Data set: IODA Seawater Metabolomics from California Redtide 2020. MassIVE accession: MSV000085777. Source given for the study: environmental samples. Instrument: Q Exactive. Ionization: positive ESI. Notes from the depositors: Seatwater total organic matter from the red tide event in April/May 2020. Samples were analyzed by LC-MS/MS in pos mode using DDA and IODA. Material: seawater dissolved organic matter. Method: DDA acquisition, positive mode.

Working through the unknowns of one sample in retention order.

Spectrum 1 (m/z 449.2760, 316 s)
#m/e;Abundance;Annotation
86.097;1.00;C5H12N+
120.081;0.42;C8H10N+
143.118;0.15;C7H15N2O+
157.134;0.17;C8H17N2O+
166.086;0.12;C9H12NO2+
171.115;0.14;
185.129;0.17;C9H17N2O2+
199.180;0.25;C11H23N2O+
227.175;0.09;C12H23N2O2+
228.101;0.08;C14H14NO2+
245.129;0.55;C14H17N2O2+
265.154;0.09;C14H21N2O3+
279.170;0.15;C15H23N2O3+
284.197;0.06;C14H26N3O3+
Result: Ion formula probably C23H37N4O5+. (p = 0.59).
Ranked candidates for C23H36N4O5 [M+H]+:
- 0.12 CC(C)CC(N)C(=O)NC(CC(C)C)C(=O)NCC(=O)NC(Cc1ccccc1)C(=O)O
- 0.05 CCC(C)C(N)C(=O)NC(C(=O)NCC(=O)NC(Cc1ccccc1)C(=O)O)C(C)CC
- 0.83 not listed

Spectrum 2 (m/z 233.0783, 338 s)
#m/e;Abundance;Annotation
81.071;0.13;C6H9+
105.070;0.15;C8H9+
107.086;0.14;C8H11+
109.102;0.13;C8H13+
119.086;0.12;C9H11+
131.086;0.12;C10H11+
133.101;0.17;
145.101;0.14;
173.133;0.12;
187.111;0.13;
201.004;0.11;
215.106;0.14;
218.007;0.22;
233.079;1.00;C11H14NaO4+ (precursor)
Result: Ion formula probably C11H14NaO4+. (p = 0.58)

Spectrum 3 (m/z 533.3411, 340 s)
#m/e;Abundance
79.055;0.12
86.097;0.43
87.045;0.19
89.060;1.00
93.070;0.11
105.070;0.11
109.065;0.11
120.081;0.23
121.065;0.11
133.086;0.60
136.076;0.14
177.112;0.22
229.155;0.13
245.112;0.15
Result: Fragments with one fitting formula: 136.076 C8H10NO+, 133.086 C6H13O3+, 121.065 C8H9O+, 120.081 C8H10N+, 109.065 C7H9O+, 105.070 C8H9+, 93.070 C7H9+, 89.060 C4H9O2+, 87.045 C4H7O2+, 86.097 C5H12N+, 79.055 C6H7+.

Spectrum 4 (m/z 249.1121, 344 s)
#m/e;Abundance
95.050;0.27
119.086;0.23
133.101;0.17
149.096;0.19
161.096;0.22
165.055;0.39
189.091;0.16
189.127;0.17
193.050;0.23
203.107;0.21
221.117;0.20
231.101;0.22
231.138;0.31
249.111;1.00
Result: Losses from the precursor: H2O to 231.101, CO to 221.117, CH2O2 to 203.107, C4H8 to 193.050. Fragments with one fitting formula: 149.096 C10H13O+, 133.101 C10H13+, 119.086 C9H11+, 95.050 C6H7O+.

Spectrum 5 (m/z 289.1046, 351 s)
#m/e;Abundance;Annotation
81.070;0.04;C6H9+
93.070;0.04;C7H9+
95.086;0.06;C7H11+
105.070;0.04;C8H9+
107.086;0.04;C8H11+
109.065;0.07;C7H9O+
119.086;0.04;C9H11+
145.101;0.04;C11H13+
147.081;0.03;C10H11O+
187.112;0.03;C13H15O+
189.091;0.03;C12H13O2+
233.117;0.13;
271.168;0.07;
289.105;1.00;C14H18NaO5+ (precursor)
Result: C14H18NaO5+; most likely C14H18O5 as [M+Na]+. No structure assigned. (p = 0.86)

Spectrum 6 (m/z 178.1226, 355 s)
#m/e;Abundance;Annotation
105.070;1.00;C8H9+
122.097;0.52;C8H12N+
178.122;0.14;C11H16NO+ (precursor)
Result: C11H16NO+; most likely C11H15NO as [M+H]+. No structure assigned. (p = 0.84).
Ranked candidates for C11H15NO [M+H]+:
- 0.31 N-Phenethylpropionamide, CCC(=O)NCCc1ccccc1
- 0.69 not listed

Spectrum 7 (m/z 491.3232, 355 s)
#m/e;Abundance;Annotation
86.097;1.00;C5H12N+
120.081;0.24;C8H10N+
166.086;0.07;C9H12NO2+
185.165;0.36;C10H21N2O+
199.180;0.05;C11H23N2O+
213.160;0.35;C11H21N2O2+
219.150;0.06;C13H19N2O+
227.176;0.04;C12H23N2O2+
233.165;0.07;C14H21N2O+
245.186;0.04;C12H25N2O3+
247.145;0.05;C14H19N2O2+
261.159;0.04;C15H21N2O2+
279.170;0.26;C15H23N2O3+
Result: [M+H]+ of C26H42N4O5; a weak lead is CC(C)CC(N)C(=O)NC(CC(C)C)C(=O)NC(C(=O)NC(Cc1ccccc1)C(=O)O)C(C)C or something close to it. (p = 0.52).
Ranked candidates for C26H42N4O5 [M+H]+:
- 0.06 CC(C)CC(N)C(=O)NC(C(=O)NC(CC(C)C)C(=O)NC(Cc1ccccc1)C(=O)O)C(C)C (in silico)
- 0.05 CC(C)CC(N)C(=O)NC(CC(C)C)C(=O)NC(C(=O)NC(Cc1ccccc1)C(=O)O)C(C)C
- 0.89 not listed

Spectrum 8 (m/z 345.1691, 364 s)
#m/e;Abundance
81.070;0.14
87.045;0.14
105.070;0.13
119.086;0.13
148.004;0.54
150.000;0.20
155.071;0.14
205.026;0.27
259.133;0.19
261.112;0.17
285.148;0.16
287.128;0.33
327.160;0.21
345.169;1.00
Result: Losses from the precursor: H2O to 327.160, C2H4O2 to 285.148. Fragments with one fitting formula: 155.071 C8H11O3+, 119.086 C9H11+, 105.070 C8H9+, 87.045 C4H7O2+, 81.070 C6H9+.

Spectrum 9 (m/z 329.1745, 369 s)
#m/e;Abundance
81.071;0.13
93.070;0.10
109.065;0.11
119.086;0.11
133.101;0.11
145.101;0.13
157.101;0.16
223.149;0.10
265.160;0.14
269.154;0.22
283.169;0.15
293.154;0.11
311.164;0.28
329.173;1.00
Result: Losses from the precursor: H2O to 311.164, CH2O2 to 283.169, C2H4O2 to 269.154, CH2O2 + H2O to 265.160. Fragments with one fitting formula: 157.101 C12H13+, 145.101 C11H13+, 133.101 C10H13+, 119.086 C9H11+, 109.065 C7H9O+, 93.070 C7H9+, 81.071 C6H9+.

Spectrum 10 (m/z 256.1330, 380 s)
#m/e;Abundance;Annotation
91.055;0.10;C7H7+
121.065;1.00;C8H9O+
138.091;0.20;C8H12NO+
167.086;0.12;C13H11+
239.128;0.06;
256.133;0.14;C16H18NO2+ (precursor)
Result: [M+H]+ of C16H17NO2; best candidate, uncertain: N-[2-(4-hydroxyphenyl)ethyl]-2-phenylacetamide, O=C(Cc1ccccc1)NCCc1ccc(O)cc1. (p = 0.65).
Ranked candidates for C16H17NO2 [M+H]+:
- 0.65 N-[2-(4-hydroxyphenyl)ethyl]-2-phenylacetamide, O=C(Cc1ccccc1)NCCc1ccc(O)cc1
- 0.35 not listed

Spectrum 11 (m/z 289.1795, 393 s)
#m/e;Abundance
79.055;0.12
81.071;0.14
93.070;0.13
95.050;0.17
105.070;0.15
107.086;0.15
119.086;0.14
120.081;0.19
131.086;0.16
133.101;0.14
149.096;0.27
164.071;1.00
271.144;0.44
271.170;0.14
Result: Losses from the precursor: H2O to 271.170. Fragments with one fitting formula: 149.096 C10H13O+, 133.101 C10H13+, 131.086 C10H11+, 119.086 C9H11+, 107.086 C8H11+, 105.070 C8H9+, 95.050 C6H7O+, 93.070 C7H9+, 81.071 C6H9+, 79.055 C6H7+.

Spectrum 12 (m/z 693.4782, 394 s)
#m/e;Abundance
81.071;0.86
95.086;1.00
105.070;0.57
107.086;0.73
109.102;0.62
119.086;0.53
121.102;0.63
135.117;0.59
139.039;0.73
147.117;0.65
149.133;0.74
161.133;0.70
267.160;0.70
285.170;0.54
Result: Fragments with one fitting formula: 161.133 C12H17+, 149.133 C11H17+, 147.117 C11H15+, 139.039 C7H7O3+, 135.117 C10H15+, 121.102 C9H13+, 119.086 C9H11+, 109.102 C8H13+, 107.086 C8H11+, 105.070 C8H9+, 95.086 C7H11+, 81.071 C6H9+.

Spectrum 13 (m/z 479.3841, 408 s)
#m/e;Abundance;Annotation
79.055;0.03;C6H7+
81.071;0.03;C6H9+
91.055;0.03;C7H7+
93.071;0.04;C7H9+
95.086;0.03;C7H11+
105.070;0.03;C8H9+
107.086;0.03;C8H11+
119.086;0.04;C9H11+
131.086;0.03;C10H11+
408.326;0.13;C28H42NO+
425.353;0.21;C28H45N2O+
443.363;0.16;C28H47N2O2+
461.374;0.12;C28H49N2O3+
479.384;1.00;C28H51N2O4+ (precursor)
Result: Likely Putrescine-CA, CC(CCC(=O)NCCCCN)C1CCC2C3C(O)CC4CC(O)CCC4(C)C3CC(O)C12C or a close isomer (C28H50N2O4, [M+H]+). (p = 0.90).
Ranked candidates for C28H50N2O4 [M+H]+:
- 0.25 Putrescine-CA, CC(CCC(=O)NCCCCN)C1CCC2C3C(O)CC4CC(O)CCC4(C)C3CC(O)C12C
- 0.75 not listed

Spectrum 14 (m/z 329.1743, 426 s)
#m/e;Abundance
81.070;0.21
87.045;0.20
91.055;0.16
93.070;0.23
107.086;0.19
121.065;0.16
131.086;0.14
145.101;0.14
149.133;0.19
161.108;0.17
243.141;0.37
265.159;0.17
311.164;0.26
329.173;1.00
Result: Losses from the precursor: H2O to 311.164, CH2O2 + H2O to 265.159. Fragments with one fitting formula: 161.108 C10H13N2+, 149.133 C11H17+, 145.101 C11H13+, 131.086 C10H11+, 121.065 C8H9O+, 107.086 C8H11+, 93.070 C7H9+, 91.055 C7H7+, 87.045 C4H7O2+, 81.070 C6H9+.

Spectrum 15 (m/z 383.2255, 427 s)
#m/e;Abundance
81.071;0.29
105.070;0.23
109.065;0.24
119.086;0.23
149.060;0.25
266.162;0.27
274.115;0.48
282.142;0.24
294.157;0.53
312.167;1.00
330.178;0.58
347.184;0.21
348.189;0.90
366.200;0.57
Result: Composition C20H32NO6+; not identified further. The selected precursor is its M+1 isotope peak.
